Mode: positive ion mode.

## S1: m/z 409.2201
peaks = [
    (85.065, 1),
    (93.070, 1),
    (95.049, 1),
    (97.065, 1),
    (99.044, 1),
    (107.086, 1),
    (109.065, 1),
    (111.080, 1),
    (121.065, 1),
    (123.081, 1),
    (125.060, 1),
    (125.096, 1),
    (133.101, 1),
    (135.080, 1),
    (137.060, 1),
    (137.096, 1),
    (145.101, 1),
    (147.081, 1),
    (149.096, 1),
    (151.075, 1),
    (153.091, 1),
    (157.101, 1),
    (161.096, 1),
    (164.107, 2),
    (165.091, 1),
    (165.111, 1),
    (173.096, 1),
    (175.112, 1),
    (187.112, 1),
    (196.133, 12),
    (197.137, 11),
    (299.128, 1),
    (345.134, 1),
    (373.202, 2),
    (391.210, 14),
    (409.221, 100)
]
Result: Losses from the precursor: H2O to 391.210. Small ions: 164.107 C10H14NO+, 145.101 C11H13+, 109.065 C7H9O+, 107.086 C8H11+, 99.044 C5H7O2+, 97.065 C6H9O+, 95.049 C6H7O+, 93.070 C7H9+. Eluted at 313 s.

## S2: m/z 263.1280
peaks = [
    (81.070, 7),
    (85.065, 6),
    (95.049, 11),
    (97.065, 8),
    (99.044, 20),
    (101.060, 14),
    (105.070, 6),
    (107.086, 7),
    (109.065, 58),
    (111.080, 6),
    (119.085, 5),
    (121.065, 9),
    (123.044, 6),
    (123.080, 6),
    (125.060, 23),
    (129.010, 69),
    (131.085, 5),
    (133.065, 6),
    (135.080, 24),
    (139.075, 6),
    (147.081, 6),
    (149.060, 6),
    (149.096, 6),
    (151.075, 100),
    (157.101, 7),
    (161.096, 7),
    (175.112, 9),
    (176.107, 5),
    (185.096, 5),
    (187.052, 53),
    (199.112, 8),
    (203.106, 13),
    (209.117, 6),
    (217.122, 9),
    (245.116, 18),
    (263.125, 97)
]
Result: Losses from the precursor: H2O to 245.116, C2H4O2 to 203.106. Small ions: 157.101 C12H13+, 151.075 C9H11O2+, 131.085 C10H11+, 125.060 C7H9O2+, 123.044 C7H7O2+, 121.065 C8H9O+, 119.085 C9H11+, 111.080 C7H11O+, 109.065 C7H9O+, 107.086 C8H11+, 105.070 C8H9+, 101.060 C5H9O2+, 99.044 C5H7O2+, 97.065 C6H9O+, 95.049 C6H7O+, 85.065 C5H9O+, 81.070 C6H9+. Eluted at 266 s.

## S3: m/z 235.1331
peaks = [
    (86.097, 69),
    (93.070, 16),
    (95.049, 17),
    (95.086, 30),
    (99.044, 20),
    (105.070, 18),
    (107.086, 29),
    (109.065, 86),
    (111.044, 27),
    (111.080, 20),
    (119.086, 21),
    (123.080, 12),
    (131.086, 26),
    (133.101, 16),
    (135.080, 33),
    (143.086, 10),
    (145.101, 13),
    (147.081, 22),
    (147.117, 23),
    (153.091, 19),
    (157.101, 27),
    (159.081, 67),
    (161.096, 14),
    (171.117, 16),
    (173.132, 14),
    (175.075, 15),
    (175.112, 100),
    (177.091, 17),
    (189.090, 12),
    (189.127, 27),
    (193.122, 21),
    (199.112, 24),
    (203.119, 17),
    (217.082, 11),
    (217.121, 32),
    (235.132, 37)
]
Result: Losses from the precursor: 2 H2O to 199.112, C2H2O to 193.122, CH2O2 to 189.127, C2H4O2 to 175.112. Small ions: 173.132 C13H17+, 171.117 C13H15+, 157.101 C12H13+, 153.091 C9H13O2+, 147.117 C11H15+, 145.101 C11H13+, 143.086 C11H11+, 131.086 C10H11+, 119.086 C9H11+, 111.080 C7H11O+, 111.044 C6H7O2+, 109.065 C7H9O+, 107.086 C8H11+, 105.070 C8H9+, 99.044 C5H7O2+, 95.086 C7H11+, 95.049 C6H7O+, 93.070 C7H9+, 86.097 C5H12N+. Often a marker: 86.097 (leucine or isoleucine immonium); isomers are possible. Eluted at 240 s.

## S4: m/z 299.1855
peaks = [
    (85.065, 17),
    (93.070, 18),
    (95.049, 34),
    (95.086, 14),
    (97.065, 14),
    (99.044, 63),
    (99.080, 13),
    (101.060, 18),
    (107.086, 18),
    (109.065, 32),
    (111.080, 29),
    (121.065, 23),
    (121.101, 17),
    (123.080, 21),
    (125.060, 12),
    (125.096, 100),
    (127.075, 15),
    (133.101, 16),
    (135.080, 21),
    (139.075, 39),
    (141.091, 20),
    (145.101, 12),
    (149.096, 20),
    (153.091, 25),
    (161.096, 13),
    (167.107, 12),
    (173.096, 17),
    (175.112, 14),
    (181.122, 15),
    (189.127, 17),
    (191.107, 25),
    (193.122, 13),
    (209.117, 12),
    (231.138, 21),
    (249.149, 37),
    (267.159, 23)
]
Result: Ion C16H27O5+, likely [M+H]+ of C16H26O5; structure open. Eluted at 338 s.
Peak formulas, by exact mass: 85.065 C5H9O+; 93.070 C7H9+; 95.049 C6H7O+; 95.086 C7H11+; 97.065 C6H9O+; 99.044 C5H7O2+; 99.080 C6H11O+; 101.060 C5H9O2+; 107.086 C8H11+; 109.065 C7H9O+; 111.080 C7H11O+; 121.065 C8H9O+; 125.060 C7H9O2+; 127.075 C7H11O2+; 139.075 C8H11O2+; 141.091 C8H13O2+; 145.101 C11H13+; 153.091 C9H13O2+; 161.096 C11H13O+; 167.107 C10H15O2+; 181.122 C11H17O2+; 189.127 C13H17O+; 193.122 C12H17O2+; 209.117 C12H17O3+ (loss of C4H10O2); 231.138 C15H19O2+ (loss of CH8O3); 249.149 C15H21O3+ (loss of CH6O2); 267.159 C15H23O4+ (loss of CH4O)
Chance of each structure for C16H26O5 [M+H]+: Artemether, COC1OC2OC3(C)CCC4C(C)CCC(C1C)C24OO3, p=13%; COC1C(=O)CCC(C)(O)C1(O)C1(C)OC1CC=C(C)C, p=12%; not listed, p=75%

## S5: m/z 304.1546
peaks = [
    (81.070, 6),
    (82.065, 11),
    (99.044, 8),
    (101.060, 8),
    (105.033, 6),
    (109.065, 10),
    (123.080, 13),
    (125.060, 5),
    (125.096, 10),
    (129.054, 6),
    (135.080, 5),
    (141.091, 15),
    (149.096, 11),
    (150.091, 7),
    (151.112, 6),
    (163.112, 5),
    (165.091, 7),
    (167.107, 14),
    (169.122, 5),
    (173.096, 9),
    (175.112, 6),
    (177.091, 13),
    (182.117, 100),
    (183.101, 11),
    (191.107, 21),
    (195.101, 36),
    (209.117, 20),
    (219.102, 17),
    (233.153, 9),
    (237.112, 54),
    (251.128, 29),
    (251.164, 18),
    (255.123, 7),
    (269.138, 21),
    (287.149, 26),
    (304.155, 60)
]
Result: [M+H]+ of C17H21NO4; best candidate, uncertain: Cocaine, COC(=O)C1C(OC(=O)c2ccccc2)CC2CCC1N2C. Eluted at 308 s.
Peak formulas, by exact mass: 81.070 C6H9+; 82.065 C5H8N+; 99.044 C5H7O2+; 101.060 C5H9O2+; 105.033 C7H5O+; 109.065 C7H9O+; 125.060 C7H9O2+; 129.054 C6H9O3+; 141.091 C8H13O2+; 150.091 C9H12NO+; 151.112 C10H15O+; 163.112 C11H15O+; 165.091 C10H13O2+; 167.107 C10H15O2+; 169.122 C10H17O2+; 173.096 C12H13O+; 175.112 C12H15O+; 177.091 C11H13O2+; 182.117 C10H16NO2+; 183.101 C10H15O3+; 191.107 C12H15O2+; 195.101 C11H15O3+; 209.117 C12H17O3+ (loss of C5H5NO); 219.102 C13H15O3+ (loss of C4H7NO); 233.153 C15H21O2+ (loss of C2HNO2); 237.112 C13H17O4+ (loss of C4H5N); 251.128 C14H19O4+ (loss of C3H3N); 304.155 C17H22NO4+ (precursor)
Chance of each structure for C17H21NO4 [M+H]+: Cocaine, COC(=O)C1C(OC(=O)c2ccccc2)CC2CCC1N2C, p=61%; COC(=O)C1(OC(=O)c2ccccc2)CC2CCC(C1)N2C, p=8%; COC(=O)C1CC2CCC(C1OC(=O)c1ccccc1)N2C, p=6%; not listed, p=25%

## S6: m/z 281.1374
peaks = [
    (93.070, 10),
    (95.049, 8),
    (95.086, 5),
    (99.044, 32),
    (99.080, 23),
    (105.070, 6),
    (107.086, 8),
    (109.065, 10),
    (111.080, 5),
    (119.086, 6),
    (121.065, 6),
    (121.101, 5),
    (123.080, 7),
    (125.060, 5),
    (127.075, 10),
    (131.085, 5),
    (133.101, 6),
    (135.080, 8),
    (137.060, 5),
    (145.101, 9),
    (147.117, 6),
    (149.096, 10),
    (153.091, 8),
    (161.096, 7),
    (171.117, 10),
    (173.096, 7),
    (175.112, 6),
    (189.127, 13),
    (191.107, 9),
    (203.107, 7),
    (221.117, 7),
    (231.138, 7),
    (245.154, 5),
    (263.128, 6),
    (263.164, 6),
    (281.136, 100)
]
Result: Losses from the precursor: C2H4O2 to 221.117, C6H10O5 to 119.086. Small ions: 171.117 C13H15+, 147.117 C11H15+, 145.101 C11H13+, 131.085 C10H11+, 127.075 C7H11O2+, 125.060 C7H9O2+, 121.065 C8H9O+, 119.086 C9H11+, 111.080 C7H11O+, 109.065 C7H9O+, 107.086 C8H11+, 105.070 C8H9+, 99.080 C6H11O+, 99.044 C5H7O2+, 95.086 C7H11+, 95.049 C6H7O+, 93.070 C7H9+. Eluted at 415 s.

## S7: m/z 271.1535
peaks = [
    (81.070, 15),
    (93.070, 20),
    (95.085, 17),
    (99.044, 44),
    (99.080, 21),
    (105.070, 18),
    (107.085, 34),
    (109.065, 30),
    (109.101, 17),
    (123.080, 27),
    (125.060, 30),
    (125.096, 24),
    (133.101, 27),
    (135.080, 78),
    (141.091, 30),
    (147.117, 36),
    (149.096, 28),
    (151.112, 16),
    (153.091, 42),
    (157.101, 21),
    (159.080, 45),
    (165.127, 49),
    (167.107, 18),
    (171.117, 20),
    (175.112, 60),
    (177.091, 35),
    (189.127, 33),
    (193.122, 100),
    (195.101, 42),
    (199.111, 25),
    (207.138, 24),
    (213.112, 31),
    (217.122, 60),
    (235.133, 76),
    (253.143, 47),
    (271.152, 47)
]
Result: Ion C14H23O5+, likely [M+H]+ of C14H22O5; structure open. Eluted at 268 s.
Peak formulas, by exact mass: 81.070 C6H9+; 93.070 C7H9+; 95.085 C7H11+; 99.044 C5H7O2+; 99.080 C6H11O+; 105.070 C8H9+; 107.085 C8H11+; 109.065 C7H9O+; 109.101 C8H13+; 125.060 C7H9O2+; 141.091 C8H13O2+; 147.117 C11H15+; 151.112 C10H15O+; 153.091 C9H13O2+; 157.101 C12H13+; 159.080 C11H11O+; 165.127 C11H17O+; 167.107 C10H15O2+; 171.117 C13H15+; 175.112 C12H15O+ (loss of C2H8O4); 177.091 C11H13O2+ (loss of C3H10O3); 189.127 C13H17O+ (loss of CH6O4); 193.122 C12H17O2+ (loss of C2H6O3); 195.101 C11H15O3+ (loss of C3H8O2); 199.111 C14H15O+ (loss of H8O4); 207.138 C13H19O2+ (loss of CH2O2 + H2O); 213.112 C11H17O4+ (loss of C3H6O); 217.122 C14H17O2+ (loss of 3 H2O); 235.133 C14H19O3+ (loss of 2 H2O); 253.143 C14H21O4+ (loss of H2O); 271.152 C14H23O5+ (precursor)

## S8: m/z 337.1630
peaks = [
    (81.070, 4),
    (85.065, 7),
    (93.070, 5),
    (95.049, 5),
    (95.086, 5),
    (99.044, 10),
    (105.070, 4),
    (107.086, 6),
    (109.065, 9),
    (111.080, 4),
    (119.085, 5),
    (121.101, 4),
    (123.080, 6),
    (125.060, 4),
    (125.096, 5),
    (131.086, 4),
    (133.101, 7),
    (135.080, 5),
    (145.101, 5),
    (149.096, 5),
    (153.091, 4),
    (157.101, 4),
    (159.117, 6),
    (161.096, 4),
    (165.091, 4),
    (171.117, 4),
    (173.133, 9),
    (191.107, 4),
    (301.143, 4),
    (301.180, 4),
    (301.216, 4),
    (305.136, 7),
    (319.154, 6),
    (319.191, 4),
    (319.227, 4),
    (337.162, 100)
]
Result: Tentative composition C16H26NaO6+. This spectrum alone may not be enough to confirm it. Eluted at 306 s.
Peak formulas, by exact mass: 81.070 C6H9+; 85.065 C5H9O+; 93.070 C7H9+; 95.049 C6H7O+; 95.086 C7H11+; 99.044 C5H7O2+; 105.070 C8H9+; 107.086 C8H11+; 109.065 C7H9O+; 111.080 C7H11O+; 119.085 C9H11+; 125.060 C7H9O2+; 131.086 C10H11+; 145.101 C11H13+; 153.091 C9H13O2+; 157.101 C12H13+; 159.117 C12H15+; 161.096 C11H13O+; 165.091 C10H13O2+; 171.117 C13H15+; 173.133 C13H17+; 191.107 C12H15O2+; 305.136 C15H22NaO5+ (loss of CH4O); 337.162 C16H26NaO6+ (precursor)

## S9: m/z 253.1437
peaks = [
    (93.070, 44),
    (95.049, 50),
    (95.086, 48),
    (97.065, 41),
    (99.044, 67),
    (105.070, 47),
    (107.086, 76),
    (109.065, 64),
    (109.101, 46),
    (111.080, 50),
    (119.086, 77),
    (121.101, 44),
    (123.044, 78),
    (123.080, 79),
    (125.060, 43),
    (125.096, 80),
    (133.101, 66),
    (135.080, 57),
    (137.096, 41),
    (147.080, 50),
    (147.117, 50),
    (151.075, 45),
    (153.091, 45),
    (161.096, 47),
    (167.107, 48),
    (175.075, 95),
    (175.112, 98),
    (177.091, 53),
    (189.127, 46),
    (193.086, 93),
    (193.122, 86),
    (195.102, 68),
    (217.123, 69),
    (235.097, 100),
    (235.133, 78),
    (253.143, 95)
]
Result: Composition C14H21O4+; not identified further. Eluted at 413 s.
Peak formulas, by exact mass: 93.070 C7H9+; 95.049 C6H7O+; 95.086 C7H11+; 97.065 C6H9O+; 99.044 C5H7O2+; 105.070 C8H9+; 107.086 C8H11+; 109.065 C7H9O+; 109.101 C8H13+; 111.080 C7H11O+; 119.086 C9H11+; 123.044 C7H7O2+; 125.060 C7H9O2+; 137.096 C9H13O+; 147.080 C10H11O+; 147.117 C11H15+; 151.075 C9H11O2+; 153.091 C9H13O2+; 161.096 C11H13O+ (loss of C3H8O3); 167.107 C10H15O2+ (loss of C4H6O2); 175.075 C11H11O2+ (loss of C3H10O2); 175.112 C12H15O+ (loss of C2H6O3); 177.091 C11H13O2+ (loss of C3H8O2); 189.127 C13H17O+ (loss of CH2O2 + H2O); 193.086 C11H13O3+ (loss of C3H8O); 193.122 C12H17O2+ (loss of C2H4O2); 195.102 C11H15O3+ (loss of C3H6O); 217.123 C14H17O2+ (loss of 2 H2O); 235.133 C14H19O3+ (loss of H2O); 253.143 C14H21O4+ (precursor)

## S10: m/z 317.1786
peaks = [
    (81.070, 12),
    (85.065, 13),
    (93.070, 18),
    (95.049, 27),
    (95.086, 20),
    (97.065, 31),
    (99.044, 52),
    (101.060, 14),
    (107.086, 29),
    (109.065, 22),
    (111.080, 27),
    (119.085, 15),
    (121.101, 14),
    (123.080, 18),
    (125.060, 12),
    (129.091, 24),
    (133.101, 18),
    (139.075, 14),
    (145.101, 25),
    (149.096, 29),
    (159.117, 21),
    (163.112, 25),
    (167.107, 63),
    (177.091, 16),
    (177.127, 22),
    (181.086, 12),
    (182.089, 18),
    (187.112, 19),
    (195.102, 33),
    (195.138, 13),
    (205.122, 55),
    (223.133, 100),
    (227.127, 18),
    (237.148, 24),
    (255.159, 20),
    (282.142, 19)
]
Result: Ranked ion formulas (unconfirmed): C16H29O4S+, score 0.51. Top candidate: [M+H]+ of C16H28O4S. Under C16H29O4S+: peaks explained: 255.159 C14H23O4+, 237.148 C14H21O3+, 227.127 C12H19O4+, 223.133 C13H19O3+, 205.122 C13H17O2+, 195.138 C12H19O2+, 195.102 C11H15O3+, 187.112 C13H15O+, 181.086 C10H13O3+, 177.127 C12H17O+, 167.107 C10H15O2+, 163.112 C11H15O+, 159.117 C12H15+, 145.101 C11H13+, 139.075 C8H11O2+, 129.091 C7H13O2+, 125.060 C7H9O2+, 119.085 C9H11+, 111.080 C7H11O+, 109.065 C7H9O+, 107.086 C8H11+, 101.060 C5H9O2+, 99.044 C5H7O2+, 97.065 C6H9O+, 95.086 C7H11+, 95.049 C6H7O+, 93.070 C7H9+, 85.065 C5H9O+, 81.070 C6H9+. Eluted at 292 s.

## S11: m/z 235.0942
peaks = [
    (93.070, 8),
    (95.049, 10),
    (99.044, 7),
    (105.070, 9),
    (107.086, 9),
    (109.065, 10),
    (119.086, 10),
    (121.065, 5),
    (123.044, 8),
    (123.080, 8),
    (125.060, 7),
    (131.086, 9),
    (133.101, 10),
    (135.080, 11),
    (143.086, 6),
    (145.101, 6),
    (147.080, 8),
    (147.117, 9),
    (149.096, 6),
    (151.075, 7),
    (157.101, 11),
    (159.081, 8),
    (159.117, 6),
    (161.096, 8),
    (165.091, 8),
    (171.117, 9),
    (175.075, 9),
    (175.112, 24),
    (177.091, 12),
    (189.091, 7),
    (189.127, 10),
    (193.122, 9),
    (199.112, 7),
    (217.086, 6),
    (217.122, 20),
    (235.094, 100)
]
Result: Composition C11H16NaO4+; not identified further. Another ion of the same compound would help confirm this. Eluted at 333 s.
Peak formulas, by exact mass: 93.070 C7H9+; 95.049 C6H7O+; 99.044 C5H7O2+; 105.070 C8H9+; 107.086 C8H11+; 109.065 C7H9O+; 119.086 C9H11+; 121.065 C8H9O+; 123.044 C7H7O2+; 125.060 C7H9O2+; 131.086 C10H11+; 143.086 C11H11+ (loss of H5NaO4); 147.080 C10H11O+ (loss of CH5NaO3); 151.075 C9H11O2+ (loss of C2H5NaO2); 159.081 C11H11O+ (loss of H5NaO3); 161.096 C11H13O+ (loss of H3NaO3); 165.091 C10H13O2+ (loss of CH3NaO2); 175.075 C11H11O2+ (loss of H5NaO2); 177.091 C11H13O2+ (loss of H3NaO2); 235.094 C11H16NaO4+ (precursor)

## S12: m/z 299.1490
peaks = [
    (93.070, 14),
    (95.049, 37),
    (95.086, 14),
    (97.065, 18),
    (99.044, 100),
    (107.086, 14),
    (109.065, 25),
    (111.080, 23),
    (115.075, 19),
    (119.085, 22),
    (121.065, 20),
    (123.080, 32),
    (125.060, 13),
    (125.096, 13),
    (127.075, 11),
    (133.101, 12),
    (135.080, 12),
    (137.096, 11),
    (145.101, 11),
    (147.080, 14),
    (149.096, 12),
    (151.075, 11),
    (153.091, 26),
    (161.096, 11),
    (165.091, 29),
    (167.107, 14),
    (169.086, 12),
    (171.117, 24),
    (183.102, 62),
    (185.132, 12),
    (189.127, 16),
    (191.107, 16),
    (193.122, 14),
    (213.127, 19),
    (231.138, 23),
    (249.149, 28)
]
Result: Ion C15H23O6+, likely [M+H]+ of C15H22O6; structure open. Eluted at 319 s.
Peak formulas, by exact mass: 93.070 C7H9+; 95.049 C6H7O+; 95.086 C7H11+; 97.065 C6H9O+; 99.044 C5H7O2+; 107.086 C8H11+; 109.065 C7H9O+; 111.080 C7H11O+; 115.075 C6H11O2+; 119.085 C9H11+; 121.065 C8H9O+; 125.060 C7H9O2+; 127.075 C7H11O2+; 137.096 C9H13O+; 145.101 C11H13+; 147.080 C10H11O+; 151.075 C9H11O2+; 153.091 C9H13O2+; 161.096 C11H13O+; 165.091 C10H13O2+; 167.107 C10H15O2+; 169.086 C9H13O3+; 171.117 C13H15+; 183.102 C10H15O3+; 185.132 C14H17+; 189.127 C13H17O+; 191.107 C12H15O2+; 193.122 C12H17O2+

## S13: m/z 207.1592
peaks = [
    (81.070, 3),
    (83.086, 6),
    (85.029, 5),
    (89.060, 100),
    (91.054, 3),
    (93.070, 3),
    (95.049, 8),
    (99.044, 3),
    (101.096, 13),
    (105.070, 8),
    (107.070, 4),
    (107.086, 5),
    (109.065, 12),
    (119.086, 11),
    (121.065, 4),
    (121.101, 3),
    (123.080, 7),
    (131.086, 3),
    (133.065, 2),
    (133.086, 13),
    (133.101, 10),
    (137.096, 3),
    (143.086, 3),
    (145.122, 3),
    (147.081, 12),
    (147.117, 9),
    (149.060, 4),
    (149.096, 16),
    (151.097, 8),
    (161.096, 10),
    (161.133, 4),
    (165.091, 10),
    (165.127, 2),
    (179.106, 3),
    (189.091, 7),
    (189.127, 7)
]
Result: Likely Triethylene glycol monobutyl ether, CCCCOCCOCCOCCO or a close isomer (C10H22O4, [M+H]+). Class: Organooxygen compounds. Eluted at 321 s.
Peak formulas, by exact mass: 83.086 C6H11+; 85.029 C4H5O2+; 89.060 C4H9O2+; 95.049 C6H7O+; 101.096 C6H13O+; 105.070 C8H9+; 107.086 C8H11+; 109.065 C7H9O+ (loss of C3H14O3); 119.086 C9H11+ (loss of CH12O4); 151.097 C6H15O4+ (loss of C4H8)
Chance of each structure for C10H22O4 [M+H]+: Triethylene glycol monobutyl ether, CCCCOCCOCCOCCO, p=27%; not listed, p=73%

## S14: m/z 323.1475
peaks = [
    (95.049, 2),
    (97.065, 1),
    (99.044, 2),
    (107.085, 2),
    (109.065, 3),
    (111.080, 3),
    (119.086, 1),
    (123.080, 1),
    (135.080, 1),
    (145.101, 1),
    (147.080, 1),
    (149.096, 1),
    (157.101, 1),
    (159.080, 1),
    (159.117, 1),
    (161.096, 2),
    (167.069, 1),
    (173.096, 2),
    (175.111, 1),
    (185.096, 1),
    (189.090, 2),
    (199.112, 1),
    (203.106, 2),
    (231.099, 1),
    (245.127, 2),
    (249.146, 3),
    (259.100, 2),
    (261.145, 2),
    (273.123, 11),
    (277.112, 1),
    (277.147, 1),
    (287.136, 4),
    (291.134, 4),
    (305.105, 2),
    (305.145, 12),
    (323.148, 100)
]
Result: Tentative composition C15H24NaO6+. Another ion of the same compound would help confirm this. Eluted at 224 s.

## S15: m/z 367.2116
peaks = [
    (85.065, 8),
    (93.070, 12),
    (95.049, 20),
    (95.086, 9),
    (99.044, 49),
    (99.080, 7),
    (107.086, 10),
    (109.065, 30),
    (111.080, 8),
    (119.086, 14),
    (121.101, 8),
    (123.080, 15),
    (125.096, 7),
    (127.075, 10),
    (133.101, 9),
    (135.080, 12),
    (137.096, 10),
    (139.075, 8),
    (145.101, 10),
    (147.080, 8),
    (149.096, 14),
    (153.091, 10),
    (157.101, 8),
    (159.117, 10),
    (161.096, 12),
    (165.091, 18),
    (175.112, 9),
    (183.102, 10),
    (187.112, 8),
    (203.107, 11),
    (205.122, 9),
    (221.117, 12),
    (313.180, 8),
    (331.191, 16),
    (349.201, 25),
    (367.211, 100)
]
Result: Composition C20H31O6+; not identified further. A better scan would help confirm this. Eluted at 281 s.
Peak formulas, by exact mass: 85.065 C5H9O+; 93.070 C7H9+; 95.049 C6H7O+; 95.086 C7H11+; 99.044 C5H7O2+; 99.080 C6H11O+; 107.086 C8H11+; 109.065 C7H9O+; 111.080 C7H11O+; 119.086 C9H11+; 127.075 C7H11O2+; 137.096 C9H13O+; 139.075 C8H11O2+; 145.101 C11H13+; 147.080 C10H11O+; 153.091 C9H13O2+; 157.101 C12H13+; 159.117 C12H15+; 161.096 C11H13O+; 165.091 C10H13O2+; 175.112 C12H15O+; 183.102 C10H15O3+; 187.112 C13H15O+; 203.107 C13H15O2+; 205.122 C13H17O2+; 221.117 C13H17O3+; 313.180 C20H25O3+ (loss of 3 H2O); 331.191 C20H27O4+ (loss of 2 H2O); 349.201 C20H29O5+ (loss of H2O); 367.211 C20H31O6+ (precursor)

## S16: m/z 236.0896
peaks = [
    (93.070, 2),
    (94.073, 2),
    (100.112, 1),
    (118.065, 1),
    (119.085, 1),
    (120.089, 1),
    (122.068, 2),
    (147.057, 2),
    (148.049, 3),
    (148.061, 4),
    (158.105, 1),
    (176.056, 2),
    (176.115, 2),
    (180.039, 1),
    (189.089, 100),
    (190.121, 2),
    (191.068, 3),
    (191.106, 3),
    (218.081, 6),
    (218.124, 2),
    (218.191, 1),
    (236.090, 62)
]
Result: Ion C10H15NNaO4+, likely [M+Na]+ of C10H15NO4; structure open. Eluted at 382 s.

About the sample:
Source given for the study: environmental samples
Mass spectrometer: Q Exactive
Preparation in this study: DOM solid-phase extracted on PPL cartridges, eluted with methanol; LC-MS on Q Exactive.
Run details: material: seawater dissolved organic matter (PPL extract); setting: water depth 10 m; extract: PPL solid-phase extraction, methanol
Study: DOM - Patagonia Fjord
Accession: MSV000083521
